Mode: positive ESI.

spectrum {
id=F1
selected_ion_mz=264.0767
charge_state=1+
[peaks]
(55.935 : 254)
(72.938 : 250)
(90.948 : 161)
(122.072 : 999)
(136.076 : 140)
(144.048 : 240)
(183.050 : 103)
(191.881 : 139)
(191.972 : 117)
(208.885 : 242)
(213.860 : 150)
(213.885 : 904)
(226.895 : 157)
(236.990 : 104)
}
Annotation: By mass alone: 122.072 C6H8N3+. No formula scored well. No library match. The spectrum may be mixed. RT 166 s. Collision energy 40.

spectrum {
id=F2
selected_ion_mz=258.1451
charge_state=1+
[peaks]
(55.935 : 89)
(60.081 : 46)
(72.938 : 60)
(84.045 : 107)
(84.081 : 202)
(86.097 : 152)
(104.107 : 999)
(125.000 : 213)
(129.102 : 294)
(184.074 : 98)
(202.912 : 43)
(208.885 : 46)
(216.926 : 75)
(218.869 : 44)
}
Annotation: Ion C11H20N3O4+, likely [M+H]+ of C11H19N3O4; structure open. The spectrum may be mixed. RT 135 s. Collision energy 40.
Chance of each structure: NC(CCC(=O)NC1CCCCNC1=O)C(=O)O as [M+H]+ (in silico): 0.15; gamma-Glutamyllysine, NCCCCC(NC(=O)CCC(N)C(=O)O)C(=O)O as [M+H-H2O]+: 0.04; 4-amino-5-oxo-5-[(2-oxoazepan-3-yl)amino]pentanoic acid, NC(CCC(=O)O)C(=O)NC1CCCCNC1=O as [M+H]+: 0.03; other: 0.78
Peak assignments: 129.102 C6H13N2O+; 104.107 C5H14NO+; 86.097 C5H12N+; 84.081 C5H10N+; 84.045 C4H6NO+; 60.081 C3H10N+

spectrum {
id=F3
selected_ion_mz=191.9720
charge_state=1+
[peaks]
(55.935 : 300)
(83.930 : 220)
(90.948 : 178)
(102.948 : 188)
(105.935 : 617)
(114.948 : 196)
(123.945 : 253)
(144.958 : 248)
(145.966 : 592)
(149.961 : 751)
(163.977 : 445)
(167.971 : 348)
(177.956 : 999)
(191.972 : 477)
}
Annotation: Reads as inorganic or metal-containing ion. The spectrum may be mixed. RT 159 s. Collision energy 40.

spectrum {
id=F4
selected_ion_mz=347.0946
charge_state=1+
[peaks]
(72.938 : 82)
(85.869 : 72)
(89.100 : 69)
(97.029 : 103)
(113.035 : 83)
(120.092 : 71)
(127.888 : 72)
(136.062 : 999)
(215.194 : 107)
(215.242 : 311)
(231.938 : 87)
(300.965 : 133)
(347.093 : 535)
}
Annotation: By mass alone: 136.062 C5H6N5+, 113.035 C4H5N2O2+, 97.029 C5H5O2+. Possible markers: 136.062 (protonated adenine). No formula scored well. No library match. RT 166 s. Collision energy 40.

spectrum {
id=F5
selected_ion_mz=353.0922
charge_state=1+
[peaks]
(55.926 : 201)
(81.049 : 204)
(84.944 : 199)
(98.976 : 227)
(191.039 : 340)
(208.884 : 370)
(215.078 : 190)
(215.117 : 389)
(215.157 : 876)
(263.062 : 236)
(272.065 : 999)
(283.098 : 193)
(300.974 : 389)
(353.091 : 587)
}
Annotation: Precursor loses C6H10O5 to 191.039. No formula scored well. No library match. RT 165 s. Collision energy 40.

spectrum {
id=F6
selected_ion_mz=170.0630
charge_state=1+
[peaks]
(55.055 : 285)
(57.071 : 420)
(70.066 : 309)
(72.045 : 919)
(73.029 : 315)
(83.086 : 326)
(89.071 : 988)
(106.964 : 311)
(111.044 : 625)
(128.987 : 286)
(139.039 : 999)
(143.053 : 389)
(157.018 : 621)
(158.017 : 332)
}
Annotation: Precursor loses HCN to 143.053. By mass alone: 83.086 C6H11+, 72.045 C3H6NO+, 70.066 C4H8N+, 57.071 C4H9+. Possible markers: 70.066 (proline immonium). No formula scored well. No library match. The spectrum may be mixed. RT 160 s. Collision energy 40.

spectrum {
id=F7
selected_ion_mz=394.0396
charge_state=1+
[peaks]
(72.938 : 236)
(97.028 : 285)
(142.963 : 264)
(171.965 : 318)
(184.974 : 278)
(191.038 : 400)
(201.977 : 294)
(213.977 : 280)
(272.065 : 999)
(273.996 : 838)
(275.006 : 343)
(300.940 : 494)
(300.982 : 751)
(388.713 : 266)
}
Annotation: Reads as inorganic or metal-containing ion. RT 145 s. Collision energy 40.

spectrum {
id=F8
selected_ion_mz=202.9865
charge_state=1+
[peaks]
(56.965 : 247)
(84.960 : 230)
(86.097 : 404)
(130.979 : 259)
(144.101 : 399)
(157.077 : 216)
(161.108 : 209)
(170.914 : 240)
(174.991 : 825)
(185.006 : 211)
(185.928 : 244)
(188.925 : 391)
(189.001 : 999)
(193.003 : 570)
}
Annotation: Precursor loses CO to 174.991. No formula scored well. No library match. The spectrum may be mixed. RT 153 s. Collision energy 40.

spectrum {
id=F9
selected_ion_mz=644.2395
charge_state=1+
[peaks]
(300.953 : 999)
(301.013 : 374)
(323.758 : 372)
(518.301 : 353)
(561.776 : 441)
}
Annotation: Best ion formula, uncertain: C25H42NO18+. RT 138 s. Collision energy 40.
Peak assignments: 300.953 C2H5O17+

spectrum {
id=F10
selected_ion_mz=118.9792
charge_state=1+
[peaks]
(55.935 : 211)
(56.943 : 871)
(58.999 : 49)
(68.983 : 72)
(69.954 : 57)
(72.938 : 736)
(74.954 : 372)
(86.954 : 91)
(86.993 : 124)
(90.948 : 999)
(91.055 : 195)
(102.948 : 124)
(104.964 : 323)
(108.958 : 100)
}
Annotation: Reads as inorganic or metal-containing ion. The spectrum may be mixed. RT 154 s. Collision energy 40.

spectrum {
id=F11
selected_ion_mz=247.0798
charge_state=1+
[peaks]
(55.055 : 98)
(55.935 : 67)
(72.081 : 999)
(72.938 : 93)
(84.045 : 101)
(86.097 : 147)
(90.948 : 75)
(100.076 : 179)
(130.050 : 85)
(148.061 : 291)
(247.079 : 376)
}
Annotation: By mass alone: 130.050 C5H8NO3+, 100.076 C5H10NO+, 84.045 C4H6NO+, 72.081 C4H10N+, 55.055 C4H7+. No formula scored well. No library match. The spectrum may be mixed. RT 132 s. Collision energy 40.

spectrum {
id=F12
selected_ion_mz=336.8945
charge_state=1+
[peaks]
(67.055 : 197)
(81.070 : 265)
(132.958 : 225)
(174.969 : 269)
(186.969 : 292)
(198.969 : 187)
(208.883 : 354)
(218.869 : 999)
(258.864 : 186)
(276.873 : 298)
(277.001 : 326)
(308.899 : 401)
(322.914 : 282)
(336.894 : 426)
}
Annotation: Reads as inorganic or metal-containing ion. The spectrum may be mixed. RT 155 s. Collision energy 40.

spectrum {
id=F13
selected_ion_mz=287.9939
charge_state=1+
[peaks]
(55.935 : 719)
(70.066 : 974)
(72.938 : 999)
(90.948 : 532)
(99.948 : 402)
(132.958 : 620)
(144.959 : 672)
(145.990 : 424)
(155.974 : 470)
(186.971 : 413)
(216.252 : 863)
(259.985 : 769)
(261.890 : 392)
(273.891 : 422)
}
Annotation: Reads as inorganic or metal-containing ion. The spectrum may be mixed. RT 150 s. Collision energy 40.

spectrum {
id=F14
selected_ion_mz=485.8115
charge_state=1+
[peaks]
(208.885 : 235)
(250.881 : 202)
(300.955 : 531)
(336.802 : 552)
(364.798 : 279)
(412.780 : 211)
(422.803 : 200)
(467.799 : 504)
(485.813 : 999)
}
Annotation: Reads as inorganic or metal-containing ion. RT 131 s. Collision energy 40.

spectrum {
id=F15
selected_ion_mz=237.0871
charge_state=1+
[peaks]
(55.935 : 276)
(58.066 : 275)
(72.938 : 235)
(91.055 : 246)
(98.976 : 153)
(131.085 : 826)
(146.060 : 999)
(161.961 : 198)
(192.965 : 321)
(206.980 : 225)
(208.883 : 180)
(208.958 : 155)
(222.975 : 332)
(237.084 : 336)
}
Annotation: By mass alone: 131.085 C10H11+, 91.055 C7H7+, 58.066 C3H8N+. Possible markers: 91.055 (benzyl or tropylium). No formula scored well. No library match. The spectrum may be mixed. RT 145 s. Collision energy 40.

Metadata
Source: Triticum aestivum
Instrument: Thermo Q Exactive HF-X Orbitrap
Extract: 80% methanol
Strain: Zhoumai 22
Method: positive polarity, C18
Material: grain
This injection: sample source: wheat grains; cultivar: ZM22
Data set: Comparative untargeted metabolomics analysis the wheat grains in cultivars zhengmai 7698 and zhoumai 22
